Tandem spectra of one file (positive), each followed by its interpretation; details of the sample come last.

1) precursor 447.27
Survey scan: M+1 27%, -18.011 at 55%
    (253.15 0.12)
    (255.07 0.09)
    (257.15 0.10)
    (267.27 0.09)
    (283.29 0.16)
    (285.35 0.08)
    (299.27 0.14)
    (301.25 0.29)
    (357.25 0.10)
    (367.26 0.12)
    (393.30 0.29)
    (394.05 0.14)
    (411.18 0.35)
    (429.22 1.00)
Best ion formula, uncertain: C26H39O6+. The call may need more than this one scan. Retention 56.7 min. CE 35.

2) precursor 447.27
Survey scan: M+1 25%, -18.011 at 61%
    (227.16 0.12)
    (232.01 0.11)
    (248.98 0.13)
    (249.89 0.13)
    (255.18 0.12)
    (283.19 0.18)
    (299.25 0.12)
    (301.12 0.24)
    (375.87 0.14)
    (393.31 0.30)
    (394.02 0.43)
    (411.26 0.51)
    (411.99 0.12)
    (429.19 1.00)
Best ion formula, uncertain: C26H39O6+. The call may need more than this one scan. Retention 56.7 min. CE 35.

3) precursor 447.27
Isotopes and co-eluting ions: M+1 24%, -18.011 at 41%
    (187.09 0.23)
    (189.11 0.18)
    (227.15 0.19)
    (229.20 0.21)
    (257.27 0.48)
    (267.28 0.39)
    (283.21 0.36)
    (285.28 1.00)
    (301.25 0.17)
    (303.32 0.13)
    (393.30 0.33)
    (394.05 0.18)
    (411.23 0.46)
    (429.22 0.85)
Best ion formula, uncertain: C26H39O6+. The call may need more than this one scan. Retention 55.3 min. CE 35.

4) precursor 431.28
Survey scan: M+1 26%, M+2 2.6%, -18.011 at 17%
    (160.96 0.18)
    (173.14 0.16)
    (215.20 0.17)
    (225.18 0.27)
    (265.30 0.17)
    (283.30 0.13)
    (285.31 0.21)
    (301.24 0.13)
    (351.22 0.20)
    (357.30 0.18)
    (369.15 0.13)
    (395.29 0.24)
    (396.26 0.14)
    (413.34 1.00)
Best ion formula, uncertain: C24H40NaO5+. The call may need more than this one scan. Retention 56.8 min. CE 35.

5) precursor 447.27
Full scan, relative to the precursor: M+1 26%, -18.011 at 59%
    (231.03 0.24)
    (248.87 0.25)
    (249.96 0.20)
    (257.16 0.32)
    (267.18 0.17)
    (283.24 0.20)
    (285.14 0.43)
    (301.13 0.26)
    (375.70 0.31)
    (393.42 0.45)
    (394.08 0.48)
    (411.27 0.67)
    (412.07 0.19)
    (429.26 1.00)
Best ion formula, uncertain: C26H39O6+. The call may need more than this one scan. Retention 54.6 min. CE 35.

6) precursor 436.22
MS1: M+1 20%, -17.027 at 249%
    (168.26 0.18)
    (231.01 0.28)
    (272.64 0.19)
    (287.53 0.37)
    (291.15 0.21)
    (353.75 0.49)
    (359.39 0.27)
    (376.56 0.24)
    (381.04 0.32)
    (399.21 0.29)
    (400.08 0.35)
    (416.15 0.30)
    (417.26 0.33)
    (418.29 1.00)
Best ion formula, uncertain: C19H34NO10+. The call may need more than this one scan. Retention 50.7 min. CE 35.

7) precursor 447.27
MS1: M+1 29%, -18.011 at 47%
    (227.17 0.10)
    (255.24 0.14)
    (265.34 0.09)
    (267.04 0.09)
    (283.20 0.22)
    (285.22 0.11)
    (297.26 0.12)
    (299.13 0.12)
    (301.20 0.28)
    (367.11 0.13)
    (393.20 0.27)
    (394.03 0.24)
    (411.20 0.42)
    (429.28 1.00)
Best ion formula, uncertain: C26H39O6+. The call may need more than this one scan. Retention 56.2 min. CE 35.

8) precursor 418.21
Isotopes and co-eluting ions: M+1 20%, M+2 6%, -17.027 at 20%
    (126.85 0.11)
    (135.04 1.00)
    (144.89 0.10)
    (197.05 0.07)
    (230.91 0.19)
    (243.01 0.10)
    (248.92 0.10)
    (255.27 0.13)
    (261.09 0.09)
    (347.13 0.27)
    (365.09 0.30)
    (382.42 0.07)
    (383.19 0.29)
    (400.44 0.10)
Best ion formula, uncertain: C19H32NO9+. The call may need more than this one scan. Retention 57.4 min. CE 35.

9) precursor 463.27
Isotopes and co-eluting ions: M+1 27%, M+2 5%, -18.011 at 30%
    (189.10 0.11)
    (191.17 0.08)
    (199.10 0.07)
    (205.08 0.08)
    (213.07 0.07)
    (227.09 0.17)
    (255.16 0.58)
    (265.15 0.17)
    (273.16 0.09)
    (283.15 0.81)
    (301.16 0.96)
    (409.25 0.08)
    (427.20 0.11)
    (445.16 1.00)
Best ion formula, uncertain: C26H39O7+. The call may need more than this one scan. Retention 49.5 min. CE 35.

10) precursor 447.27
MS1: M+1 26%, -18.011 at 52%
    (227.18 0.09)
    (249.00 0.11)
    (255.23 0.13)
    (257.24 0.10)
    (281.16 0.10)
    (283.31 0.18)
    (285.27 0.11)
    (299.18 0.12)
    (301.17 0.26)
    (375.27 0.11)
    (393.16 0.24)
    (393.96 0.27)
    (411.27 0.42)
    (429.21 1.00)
Best ion formula, uncertain: C26H39O6+. The call may need more than this one scan. Retention 56.1 min. CE 35.

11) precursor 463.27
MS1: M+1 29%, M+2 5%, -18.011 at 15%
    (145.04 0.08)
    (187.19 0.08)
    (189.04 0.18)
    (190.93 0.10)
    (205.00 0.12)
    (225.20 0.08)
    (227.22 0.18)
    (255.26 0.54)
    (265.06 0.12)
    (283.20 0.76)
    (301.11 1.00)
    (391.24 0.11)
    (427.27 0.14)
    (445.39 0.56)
Best ion formula, uncertain: C26H39O7+. The call may need more than this one scan. Retention 50.4 min. CE 35.

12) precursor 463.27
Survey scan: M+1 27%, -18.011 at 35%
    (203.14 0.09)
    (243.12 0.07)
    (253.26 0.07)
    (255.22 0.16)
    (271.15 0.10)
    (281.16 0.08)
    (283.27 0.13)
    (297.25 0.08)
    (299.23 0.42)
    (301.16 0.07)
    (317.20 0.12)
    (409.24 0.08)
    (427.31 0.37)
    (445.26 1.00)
Best ion formula, uncertain: C21H44NaO7S+. The call may need more than this one scan. Retention 55.1 min. CE 35.

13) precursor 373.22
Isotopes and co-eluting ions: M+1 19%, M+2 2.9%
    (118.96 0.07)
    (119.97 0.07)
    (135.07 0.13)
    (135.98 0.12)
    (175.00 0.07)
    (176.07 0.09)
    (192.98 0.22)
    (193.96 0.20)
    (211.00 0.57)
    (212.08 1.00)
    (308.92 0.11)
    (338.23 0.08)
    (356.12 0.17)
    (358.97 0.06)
Best ion formula, uncertain: C19H33O7+. The call may need more than this one scan. Retention 47.3 min. CE 35.

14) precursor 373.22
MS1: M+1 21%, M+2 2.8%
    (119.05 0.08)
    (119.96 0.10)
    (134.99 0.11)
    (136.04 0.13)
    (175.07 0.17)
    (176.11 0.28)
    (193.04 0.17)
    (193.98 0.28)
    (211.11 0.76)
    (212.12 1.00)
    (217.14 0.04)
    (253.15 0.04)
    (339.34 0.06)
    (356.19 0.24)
Best ion formula, uncertain: C19H33O7+. The call may need more than this one scan. Retention 47.2 min. CE 35.

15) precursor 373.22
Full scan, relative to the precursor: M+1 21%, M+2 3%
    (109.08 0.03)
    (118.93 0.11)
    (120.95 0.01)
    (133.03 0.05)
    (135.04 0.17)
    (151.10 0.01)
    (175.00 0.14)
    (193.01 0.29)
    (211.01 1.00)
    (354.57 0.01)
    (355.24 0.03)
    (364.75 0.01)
Best ion formula, uncertain: C19H33O7+. The call may need more than this one scan. Retention 47.1 min. CE 35.

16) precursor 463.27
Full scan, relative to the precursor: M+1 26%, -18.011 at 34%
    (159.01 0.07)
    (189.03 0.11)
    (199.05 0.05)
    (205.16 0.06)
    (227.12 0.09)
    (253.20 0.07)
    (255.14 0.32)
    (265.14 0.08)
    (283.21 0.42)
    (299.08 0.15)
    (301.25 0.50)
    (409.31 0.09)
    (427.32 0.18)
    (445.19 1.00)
Best ion formula, uncertain: C26H39O7+. The call may need more than this one scan. Retention 54.0 min. CE 35.

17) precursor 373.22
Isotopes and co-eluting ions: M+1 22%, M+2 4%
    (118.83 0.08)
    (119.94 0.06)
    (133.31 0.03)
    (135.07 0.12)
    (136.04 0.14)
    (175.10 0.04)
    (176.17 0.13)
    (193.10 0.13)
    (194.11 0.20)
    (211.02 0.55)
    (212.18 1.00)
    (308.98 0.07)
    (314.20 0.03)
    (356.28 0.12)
Best ion formula, uncertain: C19H33O7+. The call may need more than this one scan. Retention 47.2 min. CE 35.
Chance of each structure for C19H32O7 [M+H]+: CC1=C(CCC(C)OC2OC(CO)C(O)C(O)C2O)C(C)(C)CC(=O)C1 0.40; none of these 0.60

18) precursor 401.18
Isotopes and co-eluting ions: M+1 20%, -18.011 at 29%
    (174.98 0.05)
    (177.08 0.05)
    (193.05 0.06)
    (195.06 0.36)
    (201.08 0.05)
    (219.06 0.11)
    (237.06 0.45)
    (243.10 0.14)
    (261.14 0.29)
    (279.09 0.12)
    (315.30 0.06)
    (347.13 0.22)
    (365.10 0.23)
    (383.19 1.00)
Best ion formula, uncertain: C19H29O9+. The call may need more than this one scan. Retention 50.6 min. CE 35.

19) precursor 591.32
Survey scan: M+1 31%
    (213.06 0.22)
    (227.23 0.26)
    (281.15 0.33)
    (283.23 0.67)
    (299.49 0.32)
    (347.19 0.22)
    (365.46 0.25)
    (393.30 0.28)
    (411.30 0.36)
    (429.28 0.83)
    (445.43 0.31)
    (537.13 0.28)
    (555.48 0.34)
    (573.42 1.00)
Best ion formula, uncertain: C32H47O10+. The call may need more than this one scan. Retention 55.4 min. CE 35.

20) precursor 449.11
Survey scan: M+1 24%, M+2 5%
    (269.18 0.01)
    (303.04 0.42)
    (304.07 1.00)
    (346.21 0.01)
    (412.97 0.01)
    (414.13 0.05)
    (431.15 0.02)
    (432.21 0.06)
Best ion formula, uncertain: C21H21O11+. The call may need more than this one scan. Retention 47.7 min. CE 35.

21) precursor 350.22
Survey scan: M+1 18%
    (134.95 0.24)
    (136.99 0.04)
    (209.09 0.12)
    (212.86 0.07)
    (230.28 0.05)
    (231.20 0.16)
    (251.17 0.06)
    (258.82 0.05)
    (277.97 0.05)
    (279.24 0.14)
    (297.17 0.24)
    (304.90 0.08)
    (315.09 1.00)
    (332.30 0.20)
Best ion formula, uncertain: C16H32NO7+. The call may need more than this one scan. Retention 50.5 min. CE 35.

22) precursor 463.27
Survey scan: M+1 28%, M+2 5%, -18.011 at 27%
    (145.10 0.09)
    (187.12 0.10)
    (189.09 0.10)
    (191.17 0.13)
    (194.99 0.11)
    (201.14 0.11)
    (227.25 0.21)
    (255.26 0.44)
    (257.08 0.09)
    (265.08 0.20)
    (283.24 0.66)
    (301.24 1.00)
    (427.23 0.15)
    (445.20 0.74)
Best ion formula, uncertain: C21H44NaO7S+. The call may need more than this one scan. Retention 49.6 min. CE 35.

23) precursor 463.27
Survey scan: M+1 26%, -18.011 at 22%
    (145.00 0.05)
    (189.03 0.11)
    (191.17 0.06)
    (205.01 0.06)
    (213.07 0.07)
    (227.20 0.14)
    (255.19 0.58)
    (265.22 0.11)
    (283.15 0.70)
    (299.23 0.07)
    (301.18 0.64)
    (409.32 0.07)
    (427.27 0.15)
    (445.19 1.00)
Best ion formula, uncertain: C21H44NaO7S+. The call may need more than this one scan. Retention 49.1 min. CE 35.

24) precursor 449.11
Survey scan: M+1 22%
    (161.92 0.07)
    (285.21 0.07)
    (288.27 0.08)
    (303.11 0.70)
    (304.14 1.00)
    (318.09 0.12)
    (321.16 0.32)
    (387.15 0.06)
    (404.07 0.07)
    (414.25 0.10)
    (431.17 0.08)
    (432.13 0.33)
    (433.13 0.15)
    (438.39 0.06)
Best ion formula, uncertain: C21H21O11+. The call may need more than this one scan. Retention 47.9 min. CE 35.

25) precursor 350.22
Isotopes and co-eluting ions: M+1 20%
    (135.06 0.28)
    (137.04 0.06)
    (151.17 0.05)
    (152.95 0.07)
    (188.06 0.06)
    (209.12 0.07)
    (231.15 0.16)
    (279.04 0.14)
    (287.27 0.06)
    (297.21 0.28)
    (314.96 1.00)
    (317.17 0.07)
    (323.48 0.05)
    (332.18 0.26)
Best ion formula, uncertain: C16H32NO7+. The call may need more than this one scan. Retention 50.4 min. CE 35.

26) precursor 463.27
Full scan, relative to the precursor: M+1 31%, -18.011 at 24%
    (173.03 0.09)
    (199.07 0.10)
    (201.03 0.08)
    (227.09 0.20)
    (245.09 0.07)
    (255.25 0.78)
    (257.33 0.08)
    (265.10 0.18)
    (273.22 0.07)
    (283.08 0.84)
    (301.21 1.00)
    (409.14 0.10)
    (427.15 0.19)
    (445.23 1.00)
Best ion formula, uncertain: C26H39O7+. The call may need more than this one scan. Retention 50.0 min. CE 35.

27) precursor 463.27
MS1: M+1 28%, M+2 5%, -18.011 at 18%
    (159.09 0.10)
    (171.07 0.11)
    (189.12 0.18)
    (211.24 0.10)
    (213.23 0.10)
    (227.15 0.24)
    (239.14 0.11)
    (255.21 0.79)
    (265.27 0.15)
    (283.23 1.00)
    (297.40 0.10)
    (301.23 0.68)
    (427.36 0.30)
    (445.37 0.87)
Best ion formula, uncertain: C26H39O7+. The call may need more than this one scan. Retention 50.5 min. CE 35.

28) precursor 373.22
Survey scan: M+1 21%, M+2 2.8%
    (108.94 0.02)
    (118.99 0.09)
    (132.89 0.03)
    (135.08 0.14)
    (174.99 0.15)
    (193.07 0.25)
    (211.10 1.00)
Best ion formula, uncertain: C19H33O7+. The call may need more than this one scan. Retention 47.1 min. CE 35.

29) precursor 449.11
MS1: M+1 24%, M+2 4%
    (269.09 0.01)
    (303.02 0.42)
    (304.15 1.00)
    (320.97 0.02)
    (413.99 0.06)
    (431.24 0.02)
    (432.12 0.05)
Best ion formula, uncertain: C21H21O11+. The call may need more than this one scan. Retention 47.8 min. CE 35.

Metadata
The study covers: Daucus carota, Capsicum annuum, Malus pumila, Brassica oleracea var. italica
Mass spectrometer: LTQ-FT (Thermo Fisher Scientific)
Run details: tissue: fruit; isolate: KDRI2022_SE62_KP009; organism: Capsicum annuum
Dataset: LC-MS analysis of 15 vegetables and fruits
